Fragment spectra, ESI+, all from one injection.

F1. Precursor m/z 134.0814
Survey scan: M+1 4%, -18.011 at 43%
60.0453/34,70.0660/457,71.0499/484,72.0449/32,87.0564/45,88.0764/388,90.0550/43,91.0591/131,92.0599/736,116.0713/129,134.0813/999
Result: Likely formula C5H11NO3 ([M+H]+, ion C5H12NO3+). Likely class: Carboxylic acids and derivatives. (p = 0.94). tR 671 s.
Annotated peaks: m/z 60.0453 C2H6NO+ (C3H6O2 lost); m/z 70.0660 C4H8N+ (CH2O2 + H2O lost); m/z 71.0499 C4H7O+ (CH5NO2 lost); m/z 72.0449 C3H6NO+ (C2H6O2 lost); m/z 88.0764 C4H10NO+ (CH2O2 lost); m/z 90.0550 C3H8NO2+ (C2H4O lost); m/z 116.0713 C5H10NO2+ (H2O lost); m/z 134.0813 C5H12NO3+ precursor
Ranked candidates for C5H11NO3 [M+H]+: 20% 2-amino-4-hydroxypentanoic acid, CC(O)CC(N)C(=O)O; 5% 2-Amino-4-hydroxy-3-methylbutanoic acid, CC(CO)C(N)C(=O)O; 4% CCC(O)C(N)C(=O)O; 71% not listed

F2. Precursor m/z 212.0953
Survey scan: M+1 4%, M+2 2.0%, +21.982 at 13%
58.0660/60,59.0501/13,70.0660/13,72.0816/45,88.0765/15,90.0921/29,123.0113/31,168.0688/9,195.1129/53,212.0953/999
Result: Likely formula C7H17NO4S ([M+H]+, ion C7H18NO4S+). (p = 0.72). tR 890 s.
Annotated peaks: m/z 58.0660 C3H8N+; m/z 59.0501 C3H7O+; m/z 70.0660 C4H8N+; m/z 72.0816 C4H10N+; m/z 88.0765 C4H10NO+; m/z 90.0921 C4H12NO+; m/z 123.0113 C3H7O3S+ (C4H11NO lost); m/z 168.0688 C5H14NO3S+ (C2H4O lost); m/z 212.0953 C7H18NO4S+ precursor
Ranked candidates for C7H17NO4S [M+H]+: 26% C[N+](C)(CCO)CCCS(=O)(=O)[O-]; 74% not listed

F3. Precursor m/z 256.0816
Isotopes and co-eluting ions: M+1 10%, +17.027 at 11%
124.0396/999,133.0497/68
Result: [M]+ of C11H14NO6, probably ribosylnicotinic acid, O=C([O-])c1ccc[n+](C2OC(CO)C(O)C2O)c1. Likely class: Organooxygen compounds. (p = 0.83). tR 610 s.
Annotated peaks: m/z 124.0396 C6H6NO2+ from *[n+]1cccc(C(=O)[O-])c1; m/z 133.0497 C5H9O4+ from *C1OC(CO)C(O)C1O
Ranked candidates for C11H13NO6 [M]+: 83% ribosylnicotinic acid, O=C([O-])c1ccc[n+](C2OC(CO)C(O)C2O)c1; 17% not listed

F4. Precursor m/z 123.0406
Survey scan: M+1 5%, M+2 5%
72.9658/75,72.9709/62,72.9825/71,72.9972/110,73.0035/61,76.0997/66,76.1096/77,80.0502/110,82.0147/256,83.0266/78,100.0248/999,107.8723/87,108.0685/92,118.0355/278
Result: Reads as magnesium adduct ion (MgC4H7N2O+). (p = 0.90). tR 1012 s.

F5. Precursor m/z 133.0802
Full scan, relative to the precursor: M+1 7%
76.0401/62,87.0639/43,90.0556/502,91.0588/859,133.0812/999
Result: The ion is C4H10N3O2+. The selected precursor is its M+1 isotope peak. tR 663 s.

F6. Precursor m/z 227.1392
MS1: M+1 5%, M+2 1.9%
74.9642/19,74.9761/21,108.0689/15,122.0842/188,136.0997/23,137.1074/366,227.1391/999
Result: Best ion formula, uncertain: C11H19N2O3+. (p = 0.72). tR 928 s.
Annotated peaks: m/z 122.0842 C7H10N2+•; m/z 137.1074 C8H13N2+ (C3H6O3 lost); m/z 227.1391 C11H19N2O3+ precursor

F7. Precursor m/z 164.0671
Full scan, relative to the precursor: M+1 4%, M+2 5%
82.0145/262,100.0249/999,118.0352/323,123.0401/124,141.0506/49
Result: Reads as magnesium adduct ion (MgC6H10N3O+). (p = 0.56). tR 905 s.

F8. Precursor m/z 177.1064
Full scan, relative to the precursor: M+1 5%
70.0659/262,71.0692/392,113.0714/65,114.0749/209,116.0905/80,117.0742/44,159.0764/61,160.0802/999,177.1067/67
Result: The ion is C6H14N3O3+. The selected precursor is its M+1 isotope peak. tR 730 s.

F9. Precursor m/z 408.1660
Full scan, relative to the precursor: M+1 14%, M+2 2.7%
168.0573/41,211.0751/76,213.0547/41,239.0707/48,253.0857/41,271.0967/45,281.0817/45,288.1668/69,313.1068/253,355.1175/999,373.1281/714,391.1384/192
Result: Likely formula C20H22O8 ([M+NH4]+, ion C20H26NO8+). (p = 0.76). tR 775 s.
Annotated peaks: m/z 211.0751 C14H11O2+; m/z 213.0547 C13H9O3+; m/z 271.0967 C16H15O4+; m/z 281.0817 C17H13O4+; m/z 313.1068 C18H17O5+ (C2H9NO3 lost); m/z 355.1175 C20H19O6+ (2 H2O + NH3 lost); m/z 373.1281 C20H21O7+ (H2O + NH3 lost); m/z 391.1384 C20H23O8+ (NH3 lost)
Ranked candidates for C20H22O8 [M+NH4]+: 45% COc1cc(CCC(=O)O)cc(-c2cc(CCC(=O)O)cc(OC)c2O)c1O; 5% COc1ccc(-c2c(C(=O)O)cc(OC)c(OC)c2OC)c(CCC(=O)O)c1; 50% not listed

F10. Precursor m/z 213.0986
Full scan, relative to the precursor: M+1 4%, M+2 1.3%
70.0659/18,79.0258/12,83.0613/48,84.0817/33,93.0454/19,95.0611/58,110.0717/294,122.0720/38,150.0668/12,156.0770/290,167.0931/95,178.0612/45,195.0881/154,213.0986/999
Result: Likely Gly-his, NCC(=O)NC(Cc1cnc[nH]1)C(=O)O or a close isomer (C8H12N4O3, [M+H]+). (p = 0.72). tR 641 s.
Annotated peaks: m/z 70.0659 C4H8N+; m/z 83.0613 C4H7N2+; m/z 84.0817 C5H10N+; m/z 93.0454 C5H5N2+; m/z 95.0611 C5H7N2+; m/z 110.0717 C5H8N3+; m/z 122.0720 C6H8N3+ (C2H5NO3 lost); m/z 150.0668 C7H8N3O+ (CH5NO2 lost); m/z 156.0770 C6H10N3O2+ (C2H3NO lost); m/z 167.0931 C7H11N4O+ (CH2O2 lost); m/z 178.0612 C8H8N3O2+ (H2O + NH3 lost); m/z 195.0881 C8H11N4O2+ (H2O lost); m/z 213.0986 C8H13N4O3+ precursor
Ranked candidates for C8H12N4O3 [M+H]+: 72% Gly-his, NCC(=O)NC(Cc1cnc[nH]1)C(=O)O; 28% not listed

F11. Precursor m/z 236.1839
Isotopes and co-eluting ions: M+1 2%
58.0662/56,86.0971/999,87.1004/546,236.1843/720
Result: Likely formula C14H22N2O ([M+H]+, ion C14H23N2O+). The selected precursor is its M+1 isotope peak. (p = 0.92). tR 916 s.

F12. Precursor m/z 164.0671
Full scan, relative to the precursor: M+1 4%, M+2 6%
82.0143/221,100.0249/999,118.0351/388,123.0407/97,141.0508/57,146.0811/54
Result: Reads as magnesium adduct ion (MgC6H10N3O+). (p = 0.56). tR 828 s.

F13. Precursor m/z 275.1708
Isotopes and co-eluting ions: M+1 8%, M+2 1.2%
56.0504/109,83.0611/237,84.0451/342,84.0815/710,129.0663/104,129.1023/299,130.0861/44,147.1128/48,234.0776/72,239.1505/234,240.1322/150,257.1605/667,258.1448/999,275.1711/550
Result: Tentatively Gln-Lys, NCCCCC(NC(=O)C(N)CCC(N)=O)C(=O)O or a related isomer (C11H22N4O4, [M+H]+). Likely class: Carboxylic acids and derivatives. (p = 0.66). tR 772 s.
Annotated peaks: m/z 56.0504 C3H6N+; m/z 83.0611 C4H7N2+; m/z 84.0451 C4H6NO+; m/z 84.0815 C5H10N+; m/z 129.0663 C5H9N2O2+; m/z 129.1023 C6H13N2O+; m/z 130.0861 C6H12NO2+; m/z 147.1128 C6H15N2O2+; m/z 239.1505 C11H19N4O2+ (2 H2O lost); m/z 257.1605 C11H21N4O3+ (H2O lost); m/z 258.1448 C11H20N3O4+ (NH3 lost); m/z 275.1711 C11H23N4O4+ precursor
Ranked candidates for C11H22N4O4 [M+H]+: 66% Gln-Lys, NCCCCC(NC(=O)C(N)CCC(N)=O)C(=O)O; 34% not listed

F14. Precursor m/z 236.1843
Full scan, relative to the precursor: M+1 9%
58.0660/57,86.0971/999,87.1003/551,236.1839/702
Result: Likely formula C14H22N2O ([M+H]+, ion C14H23N2O+). The selected precursor is its M+1 isotope peak. (p = 0.92). tR 762 s.

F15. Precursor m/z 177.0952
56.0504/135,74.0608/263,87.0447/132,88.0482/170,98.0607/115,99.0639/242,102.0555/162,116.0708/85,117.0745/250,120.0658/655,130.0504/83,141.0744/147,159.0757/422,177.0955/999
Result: [M+H]+ of C7H13NO4; best candidate, uncertain: Spermidic acid, O=C(O)CCCNCCC(=O)O. The selected precursor is its M+1 isotope peak. (p = 0.66) The spectrum may be mixed. tR 626 s.

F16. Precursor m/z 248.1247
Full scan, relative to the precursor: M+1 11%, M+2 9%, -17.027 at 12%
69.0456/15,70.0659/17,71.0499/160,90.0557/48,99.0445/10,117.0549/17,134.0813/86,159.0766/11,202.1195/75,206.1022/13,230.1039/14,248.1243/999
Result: Mass differences fit CH2O2 to 202.1195. Candidate ion formulas, none certain: C9H18N3O5+ 0.63. If right, neutral C9H17N3O5, [M+H]+. If C9H18N3O5+: fragments: 206.1022 C8H16NO5+, 202.1195 C8H16N3O3+, 159.0766 C6H11N2O3+, 134.0813 C5H12NO3+, 117.0549 C5H9O3+, 99.0445 C5H7O2+, 90.0557 C3H8NO2+, 71.0499 C4H7O+, 70.0659 C4H8N+, 69.0456 C3H5N2+. tR 603 s.

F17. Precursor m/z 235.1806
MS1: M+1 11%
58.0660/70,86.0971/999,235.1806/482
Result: Likely formula C14H22N2O ([M+H]+, ion C14H23N2O+). (p = 0.99). tR 875 s.
Annotated peaks: m/z 58.0660 C3H8N+; m/z 86.0971 C5H12N+; m/z 235.1806 C14H23N2O+ precursor

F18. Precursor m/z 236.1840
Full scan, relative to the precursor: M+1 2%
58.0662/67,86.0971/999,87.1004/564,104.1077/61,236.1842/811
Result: Likely formula C14H22N2O ([M+H]+, ion C14H23N2O+). The selected precursor is its M+1 isotope peak. (p = 0.92). tR 994 s.

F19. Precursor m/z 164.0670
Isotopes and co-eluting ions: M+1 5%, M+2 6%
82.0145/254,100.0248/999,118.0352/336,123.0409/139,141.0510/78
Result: Reads as magnesium adduct ion (MgC6H10N3O+). (p = 0.56). tR 982 s.

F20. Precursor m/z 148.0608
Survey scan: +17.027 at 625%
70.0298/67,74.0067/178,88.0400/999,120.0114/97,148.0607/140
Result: Best ion formula, uncertain: C5H10NO4+. Possibly formed in the source. (p = 0.50). tR 670 s.
Annotated peaks: m/z 70.0298 C3H4NO+ (C2H6O3 lost); m/z 88.0400 C3H6NO2+ (C2H4O2 lost); m/z 148.0607 C5H10NO4+ precursor

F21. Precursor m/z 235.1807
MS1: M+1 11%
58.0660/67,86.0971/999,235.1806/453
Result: Likely formula C14H22N2O ([M+H]+, ion C14H23N2O+). (p = 0.99). tR 798 s.
Annotated peaks: m/z 58.0660 C3H8N+; m/z 86.0971 C5H12N+; m/z 235.1806 C14H23N2O+ precursor

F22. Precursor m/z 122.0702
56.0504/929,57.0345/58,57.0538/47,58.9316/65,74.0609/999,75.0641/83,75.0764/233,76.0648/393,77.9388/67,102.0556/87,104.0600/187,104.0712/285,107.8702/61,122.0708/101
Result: Mass differences fit H2O to 104.0600, CH2O2 to 76.0648. tR 660 s.

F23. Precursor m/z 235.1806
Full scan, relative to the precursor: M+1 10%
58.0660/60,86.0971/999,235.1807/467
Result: Likely formula C14H22N2O ([M+H]+, ion C14H23N2O+). (p = 0.99). tR 953 s.
Annotated peaks: m/z 58.0660 C3H8N+; m/z 86.0971 C5H12N+; m/z 235.1807 C14H23N2O+ precursor

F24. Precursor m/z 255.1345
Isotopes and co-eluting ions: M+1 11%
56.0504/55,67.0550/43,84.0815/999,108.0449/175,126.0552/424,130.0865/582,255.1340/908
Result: Likely formula C12H18N2O4 ([M+H]+, ion C12H19N2O4+). (p = 0.73). tR 726 s.
Annotated peaks: m/z 56.0504 C3H6N+; m/z 67.0550 C5H7+; m/z 84.0815 C5H10N+; m/z 108.0449 C6H6NO+; m/z 126.0552 C6H8NO2+; m/z 130.0865 C6H12NO2+; m/z 255.1340 C12H19N2O4+ precursor
Ranked candidates: 12% NC(CCCC[n+]1cc(O)cc(CO)c1)C(=O)O as [M]+; 10% Pyridosine, Cc1cc(=O)c(O)cn1CCCCC(N)C(=O)O as [M+H]+; 4% Cc1c(O)c(=O)ccn1CCCCC(N)C(=O)O as [M+H]+; 74% not listed

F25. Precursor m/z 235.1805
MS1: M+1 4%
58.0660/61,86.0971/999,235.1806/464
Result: Likely formula C14H22N2O ([M+H]+, ion C14H23N2O+). (p = 0.99). tR 721 s.
Annotated peaks: m/z 58.0660 C3H8N+; m/z 86.0971 C5H12N+; m/z 235.1806 C14H23N2O+ precursor

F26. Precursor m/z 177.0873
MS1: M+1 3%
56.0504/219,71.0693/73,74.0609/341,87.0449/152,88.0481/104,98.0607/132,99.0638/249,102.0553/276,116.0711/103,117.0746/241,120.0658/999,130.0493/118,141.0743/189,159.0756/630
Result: Mass differences fit C2H5NO2 to 102.0553. Small ions: 120.0658 C4H10NO3+, 116.0711 C5H10NO2+, 102.0553 C4H8NO2+, 98.0607 C5H8NO+. tR 623 s.

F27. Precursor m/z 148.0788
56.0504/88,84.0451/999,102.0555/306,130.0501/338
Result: Unknown. The spectrum may be mixed. tR 697 s.

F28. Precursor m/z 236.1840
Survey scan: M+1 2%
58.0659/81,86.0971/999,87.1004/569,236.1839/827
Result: Likely formula C14H22N2O ([M+H]+, ion C14H23N2O+). The selected precursor is its M+1 isotope peak. (p = 0.92). tR 839 s.

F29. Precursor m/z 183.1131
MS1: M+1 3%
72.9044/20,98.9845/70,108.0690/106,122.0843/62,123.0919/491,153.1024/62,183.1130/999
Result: Best ion formula, uncertain: C9H15N2O2+. (p = 0.75). tR 978 s.
Annotated peaks: m/z 108.0690 C6H8N2+•; m/z 122.0843 C7H10N2+•; m/z 123.0919 C7H11N2+ (C2H4O2 lost); m/z 153.1024 C8H13N2O+ (CH2O lost); m/z 183.1130 C9H15N2O2+ precursor

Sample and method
Sample origin: Homo sapiens
Instrument: Thermo Q Exactive HF hybrid Orbitrap
Study design: Global polar stool metabolomics in children at high risk of peanut allergy, comparing those who developed peanut allergy with those who stayed tolerant. Stool was sampled in infancy and again in mid-childhood from the same children.
Material: feces
Clinical group: peanut allergic
Sample metadata: allergic infant: Allergic 8 yrs; chromatography: HILIC; SeQuant ZIC-pHILIC (150 x 2.1 mm,5um)
Data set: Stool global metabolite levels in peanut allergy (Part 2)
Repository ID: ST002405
